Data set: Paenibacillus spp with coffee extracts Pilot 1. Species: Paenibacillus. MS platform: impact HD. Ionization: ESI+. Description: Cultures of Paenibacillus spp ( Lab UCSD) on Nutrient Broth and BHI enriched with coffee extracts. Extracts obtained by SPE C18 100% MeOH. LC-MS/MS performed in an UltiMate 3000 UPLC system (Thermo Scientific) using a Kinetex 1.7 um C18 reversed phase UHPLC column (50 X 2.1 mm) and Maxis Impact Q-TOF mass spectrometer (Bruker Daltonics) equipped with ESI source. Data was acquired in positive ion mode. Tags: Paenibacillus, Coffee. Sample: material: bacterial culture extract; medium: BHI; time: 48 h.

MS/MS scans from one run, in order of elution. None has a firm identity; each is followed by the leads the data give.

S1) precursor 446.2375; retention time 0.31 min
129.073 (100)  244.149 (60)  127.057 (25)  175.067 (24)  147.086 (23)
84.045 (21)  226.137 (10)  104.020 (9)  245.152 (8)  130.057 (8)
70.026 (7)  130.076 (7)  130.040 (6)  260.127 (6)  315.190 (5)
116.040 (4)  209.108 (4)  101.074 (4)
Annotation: Small ions: 130.040 C7H4N3+, 84.045 C4H6NO+.

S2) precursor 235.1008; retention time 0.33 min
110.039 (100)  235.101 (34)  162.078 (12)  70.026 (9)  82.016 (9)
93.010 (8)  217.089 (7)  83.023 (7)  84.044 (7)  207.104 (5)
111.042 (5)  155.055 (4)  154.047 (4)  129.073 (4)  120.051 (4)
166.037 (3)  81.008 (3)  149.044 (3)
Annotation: Unassigned.

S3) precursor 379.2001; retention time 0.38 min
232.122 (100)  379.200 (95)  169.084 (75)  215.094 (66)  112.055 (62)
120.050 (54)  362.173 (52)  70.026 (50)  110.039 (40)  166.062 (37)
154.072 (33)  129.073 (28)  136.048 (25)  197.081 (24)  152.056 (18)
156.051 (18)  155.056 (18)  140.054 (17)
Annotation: Neutral losses: NH3 to 362.173.

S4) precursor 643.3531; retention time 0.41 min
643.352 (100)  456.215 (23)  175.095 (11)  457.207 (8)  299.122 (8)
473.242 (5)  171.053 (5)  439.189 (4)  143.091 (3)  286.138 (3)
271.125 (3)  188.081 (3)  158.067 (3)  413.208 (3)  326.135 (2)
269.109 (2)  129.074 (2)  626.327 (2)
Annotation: Neutral losses: NH3 to 626.327. Formula candidates: C34H51N4O6S+ (score 0.25, explains 92%).

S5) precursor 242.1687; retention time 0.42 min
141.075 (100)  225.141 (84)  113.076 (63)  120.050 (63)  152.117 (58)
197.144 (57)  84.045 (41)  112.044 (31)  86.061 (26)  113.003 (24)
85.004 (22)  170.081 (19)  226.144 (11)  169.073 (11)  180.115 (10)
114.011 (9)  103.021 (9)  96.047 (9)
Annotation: Neutral losses: NH3 to 225.141.

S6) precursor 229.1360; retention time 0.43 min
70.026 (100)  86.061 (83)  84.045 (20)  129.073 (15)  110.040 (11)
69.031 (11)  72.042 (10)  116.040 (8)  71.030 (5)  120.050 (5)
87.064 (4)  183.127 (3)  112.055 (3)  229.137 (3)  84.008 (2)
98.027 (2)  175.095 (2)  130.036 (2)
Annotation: Small ions: 86.061 C4H8NO+, 84.045 C4H6NO+.

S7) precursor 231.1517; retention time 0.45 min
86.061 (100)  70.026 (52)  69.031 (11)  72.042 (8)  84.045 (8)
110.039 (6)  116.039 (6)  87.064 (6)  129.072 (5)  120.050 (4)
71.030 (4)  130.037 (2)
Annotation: Small ions: 86.061 C4H8NO+, 84.045 C4H6NO+.

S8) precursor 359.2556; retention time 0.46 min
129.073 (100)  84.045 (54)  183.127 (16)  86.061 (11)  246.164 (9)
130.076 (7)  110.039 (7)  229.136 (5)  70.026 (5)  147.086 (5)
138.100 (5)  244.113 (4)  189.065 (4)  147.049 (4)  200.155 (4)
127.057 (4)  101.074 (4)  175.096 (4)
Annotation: Small ions: 86.061 C4H8NO+, 84.045 C4H6NO+.
